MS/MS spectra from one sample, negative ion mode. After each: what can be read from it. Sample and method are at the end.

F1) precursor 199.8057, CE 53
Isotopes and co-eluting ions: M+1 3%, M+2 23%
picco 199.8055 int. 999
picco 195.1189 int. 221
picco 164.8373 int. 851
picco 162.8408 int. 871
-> Reads as inorganic or metal-containing ion. This scan alone may not settle the call. Elutes at 9.1 min.

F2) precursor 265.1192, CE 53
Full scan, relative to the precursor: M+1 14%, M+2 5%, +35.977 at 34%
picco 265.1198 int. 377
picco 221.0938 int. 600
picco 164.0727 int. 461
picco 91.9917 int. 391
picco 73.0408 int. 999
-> Fragment formulas: 221.0938 C11H13N2O3-, 164.0727 C9H10NO2-, 73.0408 C2H5N2O-. [M-H]- of C13H18N2O4; probably H-Thr-Phe-OH, CC(O)C(N)C(=O)NC(Cc1ccccc1)C(=O)O or a near isomer. Elutes at 9.1 min.
Ranked candidates for C13H18N2O4 [M-H]-: 88% H-Thr-Phe-OH, CC(O)C(N)C(=O)NC(Cc1ccccc1)C(=O)O; 12% none of these

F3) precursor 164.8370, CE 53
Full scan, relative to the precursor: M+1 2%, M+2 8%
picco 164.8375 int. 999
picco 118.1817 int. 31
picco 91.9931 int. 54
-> Reads as inorganic or metal-containing ion. This scan alone may not settle the call. Elutes at 9.3 min.

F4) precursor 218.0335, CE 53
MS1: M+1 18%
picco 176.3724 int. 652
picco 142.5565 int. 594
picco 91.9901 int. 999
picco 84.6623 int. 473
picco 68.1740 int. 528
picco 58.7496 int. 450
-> Ion formula probably C6H9N3O4P-. Another ion of the same compound would help confirm this. Some main peaks are unassigned, so the spectrum may be mixed. Elutes at 9.3 min.

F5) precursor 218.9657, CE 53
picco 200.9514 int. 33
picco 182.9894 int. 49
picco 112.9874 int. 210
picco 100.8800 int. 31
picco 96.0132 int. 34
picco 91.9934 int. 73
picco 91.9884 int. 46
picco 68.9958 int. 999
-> Fragments: 182.9894 C3HF6O2-, 68.9958 CF3-. C3H2ClF6O2-; most likely C3H2F6O2 as [M+Cl]-. No structure assigned. The spectrum may be mixed. Elutes at 9.0 min.
Ranked candidates for C3H2F6O2 [M+Cl]-: 57% 1,1,1,3,3,3-hexafluoropropane-2,2-diol, OC(O)(C(F)(F)F)C(F)(F)F; 43% none of these

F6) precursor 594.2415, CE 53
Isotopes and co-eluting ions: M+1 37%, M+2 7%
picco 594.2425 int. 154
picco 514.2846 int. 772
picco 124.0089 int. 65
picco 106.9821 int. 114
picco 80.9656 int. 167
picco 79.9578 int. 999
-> Losses from the precursor: SO3 to 514.2846. C26H44NO10S2-; most likely C26H45NO10S2 as [M-H]-. No structure assigned. Elutes at 9.1 min.
Ranked candidates for C26H45NO10S2 [M-H]-: 13% CC(CCC(=O)NCCS(=O)(=O)O)C1CCC2C3C(OS(=O)(=O)O)CC4CC(O)CCC4(C)C3CC(O)C12C; 11% CC(CCC(=O)NCCS(=O)(=O)O)C1CCC2C3C(OS(=O)(=O)O)C(O)C4CC(O)CCC4(C)C3CCC12C; 10% 3-Sulfocholyltaurine, CC(CCC(=O)NCCS(=O)(=O)O)C1CCC2C3C(O)CC4CC(OS(=O)(=O)O)CCC4(C)C3CC(O)C12C; 66% none of these

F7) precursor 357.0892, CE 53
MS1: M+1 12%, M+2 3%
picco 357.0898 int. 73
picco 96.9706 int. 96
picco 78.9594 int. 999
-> Peaks explained: 96.9706 H2O4P-, 78.9594 O3P-. Likely Phosphopantetheine, CC(C)(COP(=O)(O)O)C(O)C(=O)NCCC(=O)NCCS (C11H23N2O7PS, [M-H]-). Elutes at 8.9 min.
Ranked candidates for C11H23N2O7PS [M-H]-: 79% Phosphopantetheine, CC(C)(COP(=O)(O)O)C(O)C(=O)NCCC(=O)NCCS; 21% none of these

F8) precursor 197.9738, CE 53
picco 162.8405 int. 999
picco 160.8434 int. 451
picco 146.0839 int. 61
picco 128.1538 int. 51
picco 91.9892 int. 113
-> Reads as inorganic or metal-containing ion. The spectrum may be mixed. Elutes at 9.3 min.

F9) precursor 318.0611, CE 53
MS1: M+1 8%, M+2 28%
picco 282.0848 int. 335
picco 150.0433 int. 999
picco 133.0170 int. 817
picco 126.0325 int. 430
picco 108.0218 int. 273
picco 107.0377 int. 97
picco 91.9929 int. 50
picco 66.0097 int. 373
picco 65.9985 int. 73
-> Losses from the precursor: HCl to 282.0848. Peaks explained: 282.0848 C10H12N5O5-, 133.0170 C4H6ClN2O-, 126.0325 C3H9ClNO2-. Likely Guanosine, Nc1nc2c(ncn2C2OC(CO)C(O)C2O)c(=O)[nH]1 (C10H13N5O5, [M+Cl]-). Elutes at 8.9 min.
Ranked candidates for C10H13N5O5 [M+Cl]-: 84% Guanosine, Nc1nc2c(ncn2C2OC(CO)C(O)C2O)c(=O)[nH]1; 3% 7-beta-Ribofuranosylguanine, Nc1nc2ncn(C3OC(CO)C(O)C3O)c2c(=O)[nH]1; 13% none of these

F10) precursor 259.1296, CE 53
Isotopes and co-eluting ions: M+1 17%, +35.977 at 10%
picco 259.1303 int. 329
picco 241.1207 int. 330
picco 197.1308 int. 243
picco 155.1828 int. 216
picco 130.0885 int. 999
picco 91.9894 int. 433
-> C11H19N2O5-; most likely C11H20N2O5 as [M-H]-. No structure assigned. Elutes at 9.3 min.

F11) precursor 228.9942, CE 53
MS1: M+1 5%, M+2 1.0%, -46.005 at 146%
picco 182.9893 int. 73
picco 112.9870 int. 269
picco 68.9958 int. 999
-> Fragment formulas: 182.9893 C3HF6O2-, 68.9958 CF3-. Ion formula probably C4H3F6O4-. Elutes at 9.3 min.

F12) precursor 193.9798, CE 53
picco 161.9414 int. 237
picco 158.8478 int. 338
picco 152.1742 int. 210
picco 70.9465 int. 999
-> Reads as inorganic or metal-containing ion. Elutes at 9.2 min.

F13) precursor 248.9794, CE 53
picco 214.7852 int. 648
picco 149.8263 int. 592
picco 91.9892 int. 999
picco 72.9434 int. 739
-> Reads as inorganic or metal-containing ion. Elutes at 9.4 min.

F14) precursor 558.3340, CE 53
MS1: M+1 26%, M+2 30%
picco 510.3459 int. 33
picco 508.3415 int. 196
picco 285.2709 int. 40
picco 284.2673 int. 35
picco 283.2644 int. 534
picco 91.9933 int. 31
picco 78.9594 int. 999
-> A weak lead: LPC 18:0, C26H54NO7P, [M+Cl]-. Elutes at 9.0 min.

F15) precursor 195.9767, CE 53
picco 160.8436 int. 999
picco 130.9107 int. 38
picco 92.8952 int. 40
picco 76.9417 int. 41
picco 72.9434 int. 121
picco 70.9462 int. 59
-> Reads as inorganic or metal-containing ion. This scan alone may not settle the call. Elutes at 9.2 min.

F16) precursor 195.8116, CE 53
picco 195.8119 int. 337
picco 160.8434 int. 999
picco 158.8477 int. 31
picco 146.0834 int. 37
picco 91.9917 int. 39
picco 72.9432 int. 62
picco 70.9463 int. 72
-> Reads as inorganic or metal-containing ion. The spectrum may be mixed. Elutes at 9.3 min.

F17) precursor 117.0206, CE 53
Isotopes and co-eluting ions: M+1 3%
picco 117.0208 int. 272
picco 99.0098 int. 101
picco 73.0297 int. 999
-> Ion formula probably C5HN4-. Another ion of the same compound would help confirm this. Elutes at 9.2 min.

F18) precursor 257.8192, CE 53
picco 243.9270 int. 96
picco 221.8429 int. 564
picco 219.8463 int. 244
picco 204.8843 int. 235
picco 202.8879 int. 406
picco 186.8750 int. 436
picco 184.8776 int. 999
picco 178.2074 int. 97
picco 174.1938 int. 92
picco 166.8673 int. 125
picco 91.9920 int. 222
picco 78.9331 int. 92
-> Reads as inorganic or metal-containing ion. Elutes at 9.3 min.

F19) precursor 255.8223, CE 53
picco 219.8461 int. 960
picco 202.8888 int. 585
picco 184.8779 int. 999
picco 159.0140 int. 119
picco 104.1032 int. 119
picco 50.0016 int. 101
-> Reads as inorganic or metal-containing ion. Elutes at 9.3 min.

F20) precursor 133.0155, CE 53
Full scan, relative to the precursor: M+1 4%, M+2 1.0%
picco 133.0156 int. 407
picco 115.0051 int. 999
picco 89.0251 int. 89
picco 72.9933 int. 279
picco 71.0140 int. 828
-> Losses from the precursor: H2O to 115.0051. Fragments with one fitting formula: 72.9933 C2HO3-, 71.0140 C3H3O2-. Formula: undetermined. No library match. Elutes at 9.2 min.

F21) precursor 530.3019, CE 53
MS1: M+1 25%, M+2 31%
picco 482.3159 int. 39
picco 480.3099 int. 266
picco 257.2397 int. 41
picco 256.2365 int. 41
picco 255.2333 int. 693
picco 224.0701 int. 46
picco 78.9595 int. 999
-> Likely the lipid LPC 16:0 (C24H50NO7P, [M+Cl]-). Elutes at 9.1 min.

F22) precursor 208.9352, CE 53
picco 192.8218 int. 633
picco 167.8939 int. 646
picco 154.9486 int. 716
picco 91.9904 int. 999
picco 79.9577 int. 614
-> Reads as inorganic or metal-containing ion. Elutes at 9.2 min.

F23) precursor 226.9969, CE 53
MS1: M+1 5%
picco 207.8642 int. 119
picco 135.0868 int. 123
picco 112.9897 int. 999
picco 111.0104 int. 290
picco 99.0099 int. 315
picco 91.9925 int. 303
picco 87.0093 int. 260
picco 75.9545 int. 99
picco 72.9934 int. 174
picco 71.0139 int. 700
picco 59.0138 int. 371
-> Reads as magnesium adduct ion (MgC8H8O4Cl-). Elutes at 9.0 min.

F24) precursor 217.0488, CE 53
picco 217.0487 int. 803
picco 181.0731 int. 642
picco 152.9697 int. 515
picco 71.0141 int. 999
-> Losses from the precursor: HCl to 181.0731. [M+Cl]- of C6H14O6; a weak lead is Mannitol, OCC(O)C(O)C(O)C(O)CO or something close to it. The spectrum may be mixed. Elutes at 9.2 min.

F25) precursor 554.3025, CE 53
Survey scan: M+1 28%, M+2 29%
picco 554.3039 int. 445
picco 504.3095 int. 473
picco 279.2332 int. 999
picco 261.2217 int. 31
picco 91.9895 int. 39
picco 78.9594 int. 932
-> A weak lead: LPC 18:2, C26H50NO7P, [M+Cl]-. This scan alone may not settle the call. Elutes at 8.9 min.

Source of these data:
Source: Mus musculus
MS platform: Thermo Q Exactive Orbitrap
Preparation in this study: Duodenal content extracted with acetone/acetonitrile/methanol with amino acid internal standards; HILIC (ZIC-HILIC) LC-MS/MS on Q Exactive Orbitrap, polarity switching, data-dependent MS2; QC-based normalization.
Time: 4 h after injection
Material: duodenum intestinal content
Treatment: vehicle (saline)
Sample: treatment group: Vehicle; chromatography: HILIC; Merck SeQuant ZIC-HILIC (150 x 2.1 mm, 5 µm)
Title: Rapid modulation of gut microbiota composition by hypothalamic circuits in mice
